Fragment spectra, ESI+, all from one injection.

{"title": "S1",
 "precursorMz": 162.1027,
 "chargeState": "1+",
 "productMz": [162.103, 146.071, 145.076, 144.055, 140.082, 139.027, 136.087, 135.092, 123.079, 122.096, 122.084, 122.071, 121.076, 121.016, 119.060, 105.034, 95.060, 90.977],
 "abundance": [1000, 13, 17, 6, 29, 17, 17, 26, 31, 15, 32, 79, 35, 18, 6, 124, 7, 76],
 "ann": ["C9H12N3+ (precursor)", "C8H8N3+ (CH4 lost)", "C9H9N2+ (NH3 lost)", "", "", "", "C7H10N3+ (C2H2 lost)", "C8H11N2+ (HCN lost)", "C6H9N3+•", "C8H12N+ (CN2 lost)", "C7H10N2+•", "C6H8N3+ (C3H4 lost)", "C7H9N2+ (C2H3N lost)", "", "C7H7N2+ (C2H5N lost)", "", "C5H7N2+ (C4H5N lost)", ""]}
Annotation: Likely formula C9H11N3 ([M+H]+, ion C9H12N3+). (p = 0.90). Eluted at 454 s.

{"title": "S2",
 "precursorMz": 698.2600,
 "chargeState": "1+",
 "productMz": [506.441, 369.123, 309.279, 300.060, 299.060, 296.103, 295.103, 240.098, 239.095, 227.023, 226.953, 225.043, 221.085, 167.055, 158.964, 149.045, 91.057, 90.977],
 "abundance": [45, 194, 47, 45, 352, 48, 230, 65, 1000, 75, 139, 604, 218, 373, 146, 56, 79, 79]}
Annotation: Reads as siloxane background ion. (p = 0.95). Eluted at 456 s.

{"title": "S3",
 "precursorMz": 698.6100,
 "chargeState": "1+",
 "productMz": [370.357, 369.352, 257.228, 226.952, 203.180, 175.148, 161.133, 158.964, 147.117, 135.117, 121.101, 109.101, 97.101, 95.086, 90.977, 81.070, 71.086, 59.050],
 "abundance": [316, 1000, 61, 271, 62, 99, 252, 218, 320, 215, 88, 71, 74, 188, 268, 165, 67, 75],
 "ann": ["", "C27H45+", "C19H29+", "", "C15H23+", "C13H19+", "C12H17+", "", "C11H15+", "C10H15+", "C9H13+", "C8H13+", "C7H13+", "C7H11+", "", "C6H9+", "C5H11+", "C3H7O+"]}
Annotation: Tentative composition C45H80NO4+. (p = 0.58). Eluted at 440 s.

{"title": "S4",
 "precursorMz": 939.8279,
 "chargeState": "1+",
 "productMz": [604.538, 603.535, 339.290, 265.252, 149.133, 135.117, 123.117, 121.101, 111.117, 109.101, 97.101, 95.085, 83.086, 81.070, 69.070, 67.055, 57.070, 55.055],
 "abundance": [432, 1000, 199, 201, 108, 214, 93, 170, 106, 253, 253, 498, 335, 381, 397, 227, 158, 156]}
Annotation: Small ions: 149.133 C11H17+, 135.117 C10H15+, 123.117 C9H15+, 121.101 C9H13+, 111.117 C8H15+, 109.101 C8H13+, 97.101 C7H13+, 95.085 C7H11+, 83.086 C6H11+, 81.070 C6H9+, 69.070 C5H9+, 67.055 C5H7+, 57.070 C4H9+, 55.055 C4H7+. No formula scored well. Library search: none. Eluted at 442 s.

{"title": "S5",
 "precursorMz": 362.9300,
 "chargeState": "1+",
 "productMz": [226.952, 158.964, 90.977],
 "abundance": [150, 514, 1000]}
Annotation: Likely salt cluster ion: C2H9O10SNa6+. (p = 0.97). Eluted at 441 s.

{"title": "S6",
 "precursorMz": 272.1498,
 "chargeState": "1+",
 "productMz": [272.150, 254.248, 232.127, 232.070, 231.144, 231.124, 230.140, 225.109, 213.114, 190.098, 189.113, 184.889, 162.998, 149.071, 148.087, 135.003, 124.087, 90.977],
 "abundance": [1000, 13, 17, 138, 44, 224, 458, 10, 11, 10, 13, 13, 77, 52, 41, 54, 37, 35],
 "ann": ["C14H18N5O+ (precursor)", "", "", "", "", "C12H15N4O+ (C2H3N lost)", "C12H16N5+ (C2H2O lost)", "", "", "", "", "", "", "C8H9N2O+ (C6H9N3 lost)", "C8H10N3+ (C6H8N2O lost)", "", "C6H10N3+ (C8H8N2O lost)", ""]}
Annotation: Tentative composition C14H18N5O+. Another ion of the same compound would help confirm this. (p = 0.68). Eluted at 446 s.

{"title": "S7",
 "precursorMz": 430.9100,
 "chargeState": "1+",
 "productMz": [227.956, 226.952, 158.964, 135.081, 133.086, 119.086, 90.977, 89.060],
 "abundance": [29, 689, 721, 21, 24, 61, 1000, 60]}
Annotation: Reads as inorganic or metal-containing ion. (p = 0.80). Eluted at 458 s.

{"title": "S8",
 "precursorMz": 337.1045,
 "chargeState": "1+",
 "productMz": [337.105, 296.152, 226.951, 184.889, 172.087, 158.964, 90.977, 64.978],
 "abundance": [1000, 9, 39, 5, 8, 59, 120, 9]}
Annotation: Composition C18H18NaO5+; not identified further. Another ion of the same compound would help confirm this. Eluted at 442 s.

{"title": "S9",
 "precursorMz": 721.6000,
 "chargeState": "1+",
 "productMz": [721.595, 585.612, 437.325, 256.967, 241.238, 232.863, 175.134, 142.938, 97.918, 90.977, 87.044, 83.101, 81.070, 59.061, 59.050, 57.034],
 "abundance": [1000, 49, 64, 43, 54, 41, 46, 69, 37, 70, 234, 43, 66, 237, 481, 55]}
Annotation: Small ions: 87.044 C4H7O2+, 81.070 C6H9+, 59.061 C2H7N2+, 59.050 C3H7O+, 57.034 C3H5O+. No formula scored well. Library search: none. Eluted at 452 s.

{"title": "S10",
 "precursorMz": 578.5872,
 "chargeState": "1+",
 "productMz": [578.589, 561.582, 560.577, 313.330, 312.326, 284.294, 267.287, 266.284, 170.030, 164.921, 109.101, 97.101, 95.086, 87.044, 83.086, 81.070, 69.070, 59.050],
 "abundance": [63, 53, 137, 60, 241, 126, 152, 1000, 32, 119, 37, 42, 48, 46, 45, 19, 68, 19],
 "ann": ["C38H76NO2+ (precursor)", "", "C38H74NO+ (H2O lost)", "", "C20H42NO+", "C18H38NO+", "", "C18H36N+", "", "", "", "C7H13+", "C7H11+", "C4H7O2+", "C6H11+", "", "C5H9+", ""]}
Annotation: Composition C38H76NO2+; not identified further. (p = 0.99). Eluted at 457 s.
Possible structures for C38H75NO2 [M+H]+ (probability): N-[(E,2S,3R)-3-hydroxyoctadec-4-en-2-yl]icosanamide, CCCCCCCCCCCCCC=CC(O)C(C)NC(=O)CCCCCCCCCCCCCCCCCCC 0.10; not listed 0.90

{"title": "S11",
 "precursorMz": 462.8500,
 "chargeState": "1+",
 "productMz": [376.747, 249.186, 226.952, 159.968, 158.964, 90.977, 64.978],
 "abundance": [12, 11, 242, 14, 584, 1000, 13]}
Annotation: Likely salt cluster ion: C4H8O10Cl2Na6K+. (p = 0.87). Eluted at 458 s.

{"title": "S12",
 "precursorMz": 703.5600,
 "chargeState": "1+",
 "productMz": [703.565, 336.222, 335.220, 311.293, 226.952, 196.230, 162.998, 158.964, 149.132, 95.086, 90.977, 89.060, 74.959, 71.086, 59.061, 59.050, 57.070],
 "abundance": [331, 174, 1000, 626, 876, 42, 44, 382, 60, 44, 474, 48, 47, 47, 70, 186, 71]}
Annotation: Small ions: 149.132 C11H17+, 59.061 C2H7N2+, 59.050 C3H7O+, 57.070 C4H9+. No formula scored well. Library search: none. Eluted at 440 s.

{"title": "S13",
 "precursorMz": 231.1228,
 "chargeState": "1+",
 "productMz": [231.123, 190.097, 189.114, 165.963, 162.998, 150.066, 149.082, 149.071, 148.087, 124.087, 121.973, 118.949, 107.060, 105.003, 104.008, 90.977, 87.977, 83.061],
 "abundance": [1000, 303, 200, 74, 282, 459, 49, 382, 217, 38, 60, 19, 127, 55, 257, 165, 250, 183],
 "ann": ["C12H15N4O+ (precursor)", "C10H12N3O+ (C2H3N lost)", "C10H13N4+ (C2H2O lost)", "", "", "C7H8N3O+ (C5H7N lost)", "C7H9N4+ (C5H6O lost)", "C8H9N2O+ (C4H6N2 lost)", "C8H10N3+ (C4H5NO lost)", "C6H10N3+ (C6H5NO lost)", "", "", "C6H7N2+ (C6H8N2O lost)", "", "", "", "", "C4H7N2+ (C8H8N2O lost)"]}
Annotation: Tentative composition C12H15N4O+. (p = 0.64). Eluted at 456 s.

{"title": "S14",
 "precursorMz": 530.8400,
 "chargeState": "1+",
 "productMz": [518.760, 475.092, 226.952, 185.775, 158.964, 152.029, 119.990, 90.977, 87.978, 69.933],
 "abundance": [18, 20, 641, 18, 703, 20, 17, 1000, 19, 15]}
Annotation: Likely salt cluster ion: C5H9O12Cl2Na7K+. (p = 0.85). Eluted at 445 s.

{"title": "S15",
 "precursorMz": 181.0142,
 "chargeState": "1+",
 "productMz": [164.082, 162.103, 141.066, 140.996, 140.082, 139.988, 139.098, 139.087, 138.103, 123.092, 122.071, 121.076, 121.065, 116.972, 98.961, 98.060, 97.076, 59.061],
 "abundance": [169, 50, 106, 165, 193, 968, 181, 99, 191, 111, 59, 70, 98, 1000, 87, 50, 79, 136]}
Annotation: Likely nickel adduct ion: NiC6H9N3+. (p = 0.54). Eluted at 440 s.

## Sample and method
Source: Homo sapiens
Mass spectrometer: Q Exactive
This injection: extract: ethanol-water (9:1); time: day 4; method: C18 reverse phase, positive ESI, Q Exactive; material: feces
Repository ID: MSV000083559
